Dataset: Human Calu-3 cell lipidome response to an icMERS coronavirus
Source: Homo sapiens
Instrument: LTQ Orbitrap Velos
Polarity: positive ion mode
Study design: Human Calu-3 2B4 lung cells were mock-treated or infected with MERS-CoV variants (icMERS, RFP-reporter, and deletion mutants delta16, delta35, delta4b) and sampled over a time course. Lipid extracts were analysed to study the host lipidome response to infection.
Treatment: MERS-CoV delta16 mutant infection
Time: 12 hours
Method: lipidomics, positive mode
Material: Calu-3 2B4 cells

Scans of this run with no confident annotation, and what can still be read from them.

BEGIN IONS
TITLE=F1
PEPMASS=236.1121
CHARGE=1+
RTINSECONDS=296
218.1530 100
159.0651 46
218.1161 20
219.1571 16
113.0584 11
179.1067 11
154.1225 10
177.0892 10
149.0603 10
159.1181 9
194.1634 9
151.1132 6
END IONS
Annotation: Best ion formula, uncertain: C9H18NO6+. This scan alone may not settle the call.

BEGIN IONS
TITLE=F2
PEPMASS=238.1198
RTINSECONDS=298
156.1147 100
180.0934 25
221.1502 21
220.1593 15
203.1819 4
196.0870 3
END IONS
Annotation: Best ion formula, uncertain: C11H21KNO2+. This ion alone may not settle the call.

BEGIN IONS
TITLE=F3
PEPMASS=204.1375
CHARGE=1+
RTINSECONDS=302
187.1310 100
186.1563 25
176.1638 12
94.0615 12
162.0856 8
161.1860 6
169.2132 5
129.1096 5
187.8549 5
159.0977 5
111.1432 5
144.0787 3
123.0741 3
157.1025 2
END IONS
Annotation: Best ion formula, uncertain: C13H18NO+. This scan alone may not settle the call. Much of the strong signal is not assigned to this ion.

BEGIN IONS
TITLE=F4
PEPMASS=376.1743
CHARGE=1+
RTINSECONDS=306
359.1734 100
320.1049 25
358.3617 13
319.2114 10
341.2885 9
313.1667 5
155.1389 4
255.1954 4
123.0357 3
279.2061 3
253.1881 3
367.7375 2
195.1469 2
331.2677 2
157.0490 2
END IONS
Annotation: Best ion formula, uncertain: C20H26NO6+. This scan alone may not settle the call.

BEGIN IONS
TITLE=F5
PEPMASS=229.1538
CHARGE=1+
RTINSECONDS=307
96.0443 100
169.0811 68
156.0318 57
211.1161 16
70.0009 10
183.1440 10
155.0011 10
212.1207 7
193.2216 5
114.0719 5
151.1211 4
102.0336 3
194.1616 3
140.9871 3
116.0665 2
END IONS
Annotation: Best ion formula, uncertain: C11H21N2O3+. This scan alone may not settle the call. Much of the strong signal is not assigned to this ion.

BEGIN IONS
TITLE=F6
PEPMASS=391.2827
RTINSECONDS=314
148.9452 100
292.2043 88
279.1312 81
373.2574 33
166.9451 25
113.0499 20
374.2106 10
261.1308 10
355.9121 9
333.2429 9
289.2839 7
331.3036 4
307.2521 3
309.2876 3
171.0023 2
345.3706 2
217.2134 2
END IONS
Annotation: Best ion formula, uncertain: C24H39O4+. Much of the strong signal is not assigned to this ion.

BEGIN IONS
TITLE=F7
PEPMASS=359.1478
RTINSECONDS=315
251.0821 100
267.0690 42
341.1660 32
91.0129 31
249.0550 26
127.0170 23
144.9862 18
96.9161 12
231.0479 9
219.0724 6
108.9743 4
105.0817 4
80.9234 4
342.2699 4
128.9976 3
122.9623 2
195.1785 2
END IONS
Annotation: Best ion formula, uncertain: C20H23O6+. This scan alone may not settle the call. Much of the strong signal is not assigned to this ion.

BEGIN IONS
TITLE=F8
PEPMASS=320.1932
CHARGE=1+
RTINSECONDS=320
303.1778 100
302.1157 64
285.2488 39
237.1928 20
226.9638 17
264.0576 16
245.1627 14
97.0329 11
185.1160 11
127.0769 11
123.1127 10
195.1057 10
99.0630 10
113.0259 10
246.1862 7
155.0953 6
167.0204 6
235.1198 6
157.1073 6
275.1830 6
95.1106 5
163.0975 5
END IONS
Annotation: Neutral losses: C2H5NO2 to 245.1627. Formula: undetermined. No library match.

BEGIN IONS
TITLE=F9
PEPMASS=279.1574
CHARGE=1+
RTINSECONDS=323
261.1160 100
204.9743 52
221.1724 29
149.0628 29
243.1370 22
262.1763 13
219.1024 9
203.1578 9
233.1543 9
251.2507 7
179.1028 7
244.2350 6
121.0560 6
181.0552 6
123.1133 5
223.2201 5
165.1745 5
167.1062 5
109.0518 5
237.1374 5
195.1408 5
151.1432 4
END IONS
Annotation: Neutral losses: 2 H2O to 243.1370. Composition C16H23O4+; not identified further. This scan alone may not settle the call. Much of the strong signal is not assigned to this ion.

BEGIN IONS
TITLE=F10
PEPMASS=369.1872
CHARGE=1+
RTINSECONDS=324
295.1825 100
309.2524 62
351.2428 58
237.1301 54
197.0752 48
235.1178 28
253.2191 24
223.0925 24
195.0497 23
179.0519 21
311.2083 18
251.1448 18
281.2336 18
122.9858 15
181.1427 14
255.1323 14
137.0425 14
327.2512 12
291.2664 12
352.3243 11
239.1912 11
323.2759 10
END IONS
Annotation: Best ion formula, uncertain: C17H30NaO7+. This scan alone may not settle the call. Much of the strong signal is not assigned to this ion.

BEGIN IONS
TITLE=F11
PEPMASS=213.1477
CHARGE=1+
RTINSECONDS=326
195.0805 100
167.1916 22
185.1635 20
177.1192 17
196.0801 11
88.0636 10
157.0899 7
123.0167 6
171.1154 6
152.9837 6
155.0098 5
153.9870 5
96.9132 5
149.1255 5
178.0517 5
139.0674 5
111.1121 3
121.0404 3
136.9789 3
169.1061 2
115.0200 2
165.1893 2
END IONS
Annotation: Composition C12H21O3+; not identified further. This scan alone may not settle the call. Much of the strong signal is not assigned to this ion.

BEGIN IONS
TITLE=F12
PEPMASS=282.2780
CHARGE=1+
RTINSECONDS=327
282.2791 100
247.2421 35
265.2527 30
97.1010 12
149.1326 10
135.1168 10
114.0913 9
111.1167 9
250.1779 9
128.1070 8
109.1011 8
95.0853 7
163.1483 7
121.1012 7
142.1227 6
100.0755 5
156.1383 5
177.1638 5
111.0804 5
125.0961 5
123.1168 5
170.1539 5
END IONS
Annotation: Neutral losses: NH3 to 265.2527, H2O + NH3 to 247.2421. A weak lead: FA 18:1 amide, C18H35NO, [M+H]+.

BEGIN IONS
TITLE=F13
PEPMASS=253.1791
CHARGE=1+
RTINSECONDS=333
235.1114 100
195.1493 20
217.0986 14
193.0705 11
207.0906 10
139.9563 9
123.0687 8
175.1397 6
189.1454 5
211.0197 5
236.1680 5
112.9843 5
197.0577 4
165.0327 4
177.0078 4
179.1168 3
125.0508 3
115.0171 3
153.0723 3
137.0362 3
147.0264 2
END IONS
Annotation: Best ion formula, uncertain: C15H25O3+. This scan alone may not settle the call. Much of the strong signal is not assigned to this ion.

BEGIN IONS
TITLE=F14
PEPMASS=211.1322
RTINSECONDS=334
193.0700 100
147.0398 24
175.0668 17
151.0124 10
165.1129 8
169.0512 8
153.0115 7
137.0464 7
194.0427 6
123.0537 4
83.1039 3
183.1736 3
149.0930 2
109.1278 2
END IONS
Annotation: Composition C12H19O3+; not identified further. This scan alone may not settle the call. Much of the strong signal is not assigned to this ion.

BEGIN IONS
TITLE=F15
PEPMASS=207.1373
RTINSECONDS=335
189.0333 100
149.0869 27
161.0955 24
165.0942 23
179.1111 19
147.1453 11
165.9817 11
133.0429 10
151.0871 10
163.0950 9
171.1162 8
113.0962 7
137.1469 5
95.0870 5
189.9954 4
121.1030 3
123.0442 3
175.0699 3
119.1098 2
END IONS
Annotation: Neutral losses: C2H6O to 161.0955. Best ion formula, uncertain: C13H19O2+. Much of the strong signal is not assigned to this ion.

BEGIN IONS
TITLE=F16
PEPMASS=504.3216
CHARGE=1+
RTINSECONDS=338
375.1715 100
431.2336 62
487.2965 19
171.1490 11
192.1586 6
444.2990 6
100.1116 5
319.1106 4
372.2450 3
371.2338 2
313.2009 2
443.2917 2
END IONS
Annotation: Neutral losses: NH3 to 487.2965. Best ion formula, uncertain: C29H47NO4P+.
Structure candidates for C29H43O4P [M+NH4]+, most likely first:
- CC(C)(C)c1cc2c(c(C(C)(C)C)c1)OP(=O)(O)Oc1c(cc(C(C)(C)C)cc1C(C)(C)C)C2 (47%)
- other (53%)

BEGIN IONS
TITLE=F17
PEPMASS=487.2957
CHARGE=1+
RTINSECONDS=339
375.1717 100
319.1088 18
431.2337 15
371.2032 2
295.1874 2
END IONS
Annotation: Neutral losses: C4H8 to 431.2337. [M+H]+ of C29H43O4P; best candidate, uncertain: CC(C)(C)c1cc2c(c(C(C)(C)C)c1)OP(=O)(O)Oc1c(cc(C(C)(C)C)cc1C(C)(C)C)C2. Likely class: Organic phosphoric acids and derivatives.
Structure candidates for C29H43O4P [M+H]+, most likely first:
- CC(C)(C)c1cc2c(c(C(C)(C)C)c1)OP(=O)(O)Oc1c(cc(C(C)(C)C)cc1C(C)(C)C)C2 (52%)
- other (48%)

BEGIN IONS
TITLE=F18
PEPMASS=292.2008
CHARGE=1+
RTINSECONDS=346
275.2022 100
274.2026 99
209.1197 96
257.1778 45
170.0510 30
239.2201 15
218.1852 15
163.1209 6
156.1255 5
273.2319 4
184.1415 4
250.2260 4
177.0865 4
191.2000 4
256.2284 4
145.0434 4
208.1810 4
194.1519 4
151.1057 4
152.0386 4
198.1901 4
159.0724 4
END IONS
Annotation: Best ion formula, uncertain: C16H26N3O2+. This scan alone may not settle the call. Much of the strong signal is not assigned to this ion.

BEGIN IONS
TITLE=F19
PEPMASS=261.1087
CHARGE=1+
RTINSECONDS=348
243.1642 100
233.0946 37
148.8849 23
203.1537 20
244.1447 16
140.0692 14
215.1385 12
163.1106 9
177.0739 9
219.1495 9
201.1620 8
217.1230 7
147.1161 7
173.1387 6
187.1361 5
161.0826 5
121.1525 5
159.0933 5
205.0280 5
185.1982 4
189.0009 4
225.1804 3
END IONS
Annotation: Best ion formula, uncertain: C13H18NaO4+. This scan alone may not settle the call. Much of the strong signal is not assigned to this ion.

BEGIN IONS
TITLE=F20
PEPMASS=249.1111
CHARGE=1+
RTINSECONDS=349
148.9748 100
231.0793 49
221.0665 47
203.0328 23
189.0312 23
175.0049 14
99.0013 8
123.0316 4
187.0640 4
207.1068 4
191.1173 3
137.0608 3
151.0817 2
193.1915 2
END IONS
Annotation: Composition C14H17O4+; not identified further. This scan alone may not settle the call. Much of the strong signal is not assigned to this ion.

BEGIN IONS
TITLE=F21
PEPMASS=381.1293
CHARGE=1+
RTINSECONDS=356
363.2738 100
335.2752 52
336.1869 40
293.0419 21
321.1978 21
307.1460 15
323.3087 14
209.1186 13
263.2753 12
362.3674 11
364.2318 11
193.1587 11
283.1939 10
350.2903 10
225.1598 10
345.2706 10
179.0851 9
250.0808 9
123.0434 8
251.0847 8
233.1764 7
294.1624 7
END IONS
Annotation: Best ion formula, uncertain: C20H22NaO6+.

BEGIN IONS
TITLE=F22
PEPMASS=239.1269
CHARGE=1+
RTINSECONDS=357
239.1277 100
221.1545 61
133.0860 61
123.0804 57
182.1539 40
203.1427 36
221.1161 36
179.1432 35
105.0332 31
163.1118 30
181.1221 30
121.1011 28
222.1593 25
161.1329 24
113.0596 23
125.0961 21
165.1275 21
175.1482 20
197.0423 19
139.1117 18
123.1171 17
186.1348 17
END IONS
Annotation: Neutral losses: C2H2O3 to 165.1275. Likely formula C13H18O4 ([M+H]+, ion C13H19O4+).
